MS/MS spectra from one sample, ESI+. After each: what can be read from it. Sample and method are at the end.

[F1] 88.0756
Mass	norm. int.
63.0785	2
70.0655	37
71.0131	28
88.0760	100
C4H10NO+; most likely C4H9NO as [M+H]+. No structure assigned. Confidence 0.77. RT = 1177 s CE 53.
Chance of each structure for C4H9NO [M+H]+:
- 2-(1-Aziridinyl)ethanol, OCCN1CC1 0.26
- 2-aminobut-3-en-2-ol, C=CC(C)(N)O 0.06
- 3-aminobut-3-en-2-ol, C=C(N)C(C)O 0.05
- none of these 0.63
Assigned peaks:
- 88.0760 C4H10NO+ (precursor)
- 70.0655 C4H8N+ (H2O lost)

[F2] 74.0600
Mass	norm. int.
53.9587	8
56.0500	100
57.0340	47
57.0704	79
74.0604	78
C3H8NO+; most likely C3H7NO as [M+H]+. No structure assigned. Confidence 0.89. The spectrum may be mixed. RT = 1177 s CE 53.
Chance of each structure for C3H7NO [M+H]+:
- Aminoacetone, CC(=O)CN 0.51
- none of these 0.49
Assigned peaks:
- 74.0604 C3H8NO+ (precursor)
- 57.0340 C3H5O+ (NH3 lost)
- 56.0500 C3H6N+ (H2O lost)

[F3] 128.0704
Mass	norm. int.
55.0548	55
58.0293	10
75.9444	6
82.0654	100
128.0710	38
C6H10NO2+; most likely C6H9NO2 as [M+H]+. No structure assigned. Confidence 0.71. RT = 1177 s CE 53.
Chance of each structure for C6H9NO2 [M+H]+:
- 4-Methylene-proline, C=C1CNC(C(=O)O)C1 0.24
- 2,3,4,5-tetrahydropyridine-2-carboxylic acid, O=C(O)C1CCCC=N1 0.11
- Baikiain, O=C(O)C1CC=CCN1 0.05
- none of these 0.60
Assigned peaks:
- 128.0710 C6H10NO2+ (precursor)
- 82.0654 C5H8N+ (CH2O2 lost)
- 58.0293 C2H4NO+ (C4H6O lost)
- 55.0548 C4H7+ (C2H3NO2 lost)

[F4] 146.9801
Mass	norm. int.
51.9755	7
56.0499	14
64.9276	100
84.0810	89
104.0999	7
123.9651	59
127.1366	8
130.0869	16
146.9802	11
Reads as inorganic or metal-containing ion. Confidence 0.80. RT = 1177 s CE 53.

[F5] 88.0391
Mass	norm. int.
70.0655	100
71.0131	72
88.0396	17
Ion formula C3H6NO2+; adduct and structure open. The spectrum may be mixed. RT = 1177 s CE 53.

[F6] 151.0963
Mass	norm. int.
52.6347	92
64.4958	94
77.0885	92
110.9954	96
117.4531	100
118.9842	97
C6H15O4+; most likely C6H14O4 as [M+H]+. No structure assigned. Some main peaks are unassigned, so the spectrum may be mixed. RT = 1177 s CE 53.

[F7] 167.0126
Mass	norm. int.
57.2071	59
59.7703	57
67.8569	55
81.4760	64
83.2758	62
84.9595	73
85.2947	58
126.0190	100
Reads as inorganic or metal-containing ion. A better scan would help confirm this. Confidence 0.78. RT = 1180 s CE 53.

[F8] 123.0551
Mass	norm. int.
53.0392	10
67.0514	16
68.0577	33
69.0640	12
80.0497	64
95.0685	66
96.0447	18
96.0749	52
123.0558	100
Ion formula C6H7N2O+; adduct and structure open. The spectrum may be mixed. RT = 1180 s CE 53.

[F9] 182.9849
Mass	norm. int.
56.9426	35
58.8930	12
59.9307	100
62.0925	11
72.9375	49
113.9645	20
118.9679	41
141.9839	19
Reads as inorganic or metal-containing ion. Confidence 0.80. RT = 1180 s CE 53.

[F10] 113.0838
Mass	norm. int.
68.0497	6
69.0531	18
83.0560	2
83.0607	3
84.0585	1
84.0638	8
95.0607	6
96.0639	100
Not annotated. The spectrum may be mixed. RT = 1181 s CE 53.

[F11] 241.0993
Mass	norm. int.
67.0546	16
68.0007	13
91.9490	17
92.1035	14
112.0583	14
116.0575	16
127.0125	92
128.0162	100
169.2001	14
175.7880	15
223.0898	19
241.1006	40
Precursor loses H2O to 223.0898, C5H7NO3 to 112.0583. RT = 1181 s CE 53.

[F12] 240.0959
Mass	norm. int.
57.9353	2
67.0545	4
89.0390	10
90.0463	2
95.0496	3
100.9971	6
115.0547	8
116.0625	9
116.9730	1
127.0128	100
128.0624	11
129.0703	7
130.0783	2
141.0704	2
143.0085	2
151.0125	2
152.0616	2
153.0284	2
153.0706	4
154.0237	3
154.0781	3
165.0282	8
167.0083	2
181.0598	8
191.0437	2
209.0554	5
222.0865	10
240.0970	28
Ion formula C13H17ClNO+; adduct and structure open. The selected precursor is its M+2 isotope peak. RT = 1183 s CE 53.

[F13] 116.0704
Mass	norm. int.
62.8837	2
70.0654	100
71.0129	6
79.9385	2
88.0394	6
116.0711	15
[M+H]+ of C5H9NO2; best candidate, uncertain: Proline, O=C(O)C1CCCN1. Likely class: Carboxylic acids and derivatives. Confidence 0.59. RT = 1183 s CE 53.
Chance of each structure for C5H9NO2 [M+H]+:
- Proline, O=C(O)C1CCCN1 0.59
- none of these 0.41
Assigned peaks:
- 116.0711 C5H10NO2+ (precursor)
- 88.0394 C3H6NO2+ (C2H4 lost)
- 71.0129 C3H3O2+ (C2H7N lost)
- 70.0654 C4H8N+ (CH2O2 lost)

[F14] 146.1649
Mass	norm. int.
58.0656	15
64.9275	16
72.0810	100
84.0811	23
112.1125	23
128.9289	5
[M+H]+ of C7H19N3, probably spermidine, NCCCCNCCCN. Likely class: Organonitrogen compounds. Confidence 0.82. RT = 1183 s CE 53.
Chance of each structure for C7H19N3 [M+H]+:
- spermidine, NCCCCNCCCN 0.82
- none of these 0.18
Assigned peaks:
- 72.0810 C4H10N+ (C3H10N2 lost)
- 58.0656 C3H8N+ (C4H12N2 lost)

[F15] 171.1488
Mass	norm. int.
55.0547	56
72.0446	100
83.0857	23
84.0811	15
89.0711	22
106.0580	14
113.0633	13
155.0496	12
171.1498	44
[M+H]+ of C9H18N2O; best candidate, uncertain: 3-Cyclohexyl-1,1-dimethylurea, CN(C)C(=O)NC1CCCCC1. Confidence 0.51. RT = 1183 s CE 53.
Chance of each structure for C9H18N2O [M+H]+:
- 3-Cyclohexyl-1,1-dimethylurea, CN(C)C(=O)NC1CCCCC1 0.51
- none of these 0.49
Assigned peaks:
- 171.1498 C9H19N2O+ (precursor)
- 89.0711 C3H9N2O+ (C6H10 lost)
- 84.0811 C5H10N+ (C4H9NO lost)
- 83.0857 C6H11+ (C3H8N2O lost)
- 72.0446 C3H6NO+ (C6H13N lost)
- 55.0547 C4H7+ (C5H12N2O lost)

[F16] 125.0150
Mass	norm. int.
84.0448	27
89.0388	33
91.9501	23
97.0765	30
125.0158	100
Ion formula C7H6Cl+; adduct and structure open. A better scan would help confirm this. RT = 1184 s CE 53.

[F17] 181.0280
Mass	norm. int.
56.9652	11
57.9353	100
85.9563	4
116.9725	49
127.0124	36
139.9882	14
Reads as inorganic or metal-containing ion. Confidence 0.80. RT = 1184 s CE 53.

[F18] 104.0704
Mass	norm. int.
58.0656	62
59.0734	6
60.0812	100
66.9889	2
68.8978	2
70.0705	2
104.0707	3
C4H10NO2+; most likely C4H9NO2 as [M+H]+. No structure assigned. Confidence 0.74. The spectrum may be mixed. RT = 1184 s CE 53.
Assigned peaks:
- 104.0707 C4H10NO2+ (precursor)
- 60.0812 C3H10N+ (CO2 lost)
- 58.0656 C3H8N+ (CH2O2 lost)

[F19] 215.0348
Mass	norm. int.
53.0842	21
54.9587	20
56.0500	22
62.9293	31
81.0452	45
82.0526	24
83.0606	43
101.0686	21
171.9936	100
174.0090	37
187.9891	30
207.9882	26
Unknown. RT = 1184 s CE 53.

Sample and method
Sample origin: Rattus norvegicus
Instrument: Thermo Q Exactive Orbitrap
Preparation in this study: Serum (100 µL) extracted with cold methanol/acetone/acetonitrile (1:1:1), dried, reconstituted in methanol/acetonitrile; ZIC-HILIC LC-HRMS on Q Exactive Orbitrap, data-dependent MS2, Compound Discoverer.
This injection: dose: 15 mg/kg/day; material: serum; time: 3 weeks treatment; treatment: fluoxetine; health: chronic social isolation (depression model)
Study: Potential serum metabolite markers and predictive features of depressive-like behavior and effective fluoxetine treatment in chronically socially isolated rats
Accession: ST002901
